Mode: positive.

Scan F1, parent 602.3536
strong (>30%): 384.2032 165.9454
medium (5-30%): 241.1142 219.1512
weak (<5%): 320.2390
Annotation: [M+Na]+ of C34H49N3O5, probably Cn1c(=O)n(Cc2cc(C(C)(C)C)c(O)c(C(C)(C)C)c2)c(=O)n(Cc2cc(C(C)(C)C)c(O)c(C(C)(C)C)c2)c1=O. A better scan would help confirm this. Elutes at 25.7 min.
Structure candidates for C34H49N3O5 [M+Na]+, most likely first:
  Cn1c(=O)n(Cc2cc(C(C)(C)C)c(O)c(C(C)(C)C)c2)c(=O)n(Cc2cc(C(C)(C)C)c(O)c(C(C)(C)C)c2)c1=O 0.73
  none of these 0.27

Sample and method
Organism: Homo sapiens
Instrument: LTQ Orbitrap Velos
Material: Calu-3 2B4 cells
Time: 18 hours
Treatment: MERS-CoV delta4b mutant infection
Method: lipidomics, positive mode
Study: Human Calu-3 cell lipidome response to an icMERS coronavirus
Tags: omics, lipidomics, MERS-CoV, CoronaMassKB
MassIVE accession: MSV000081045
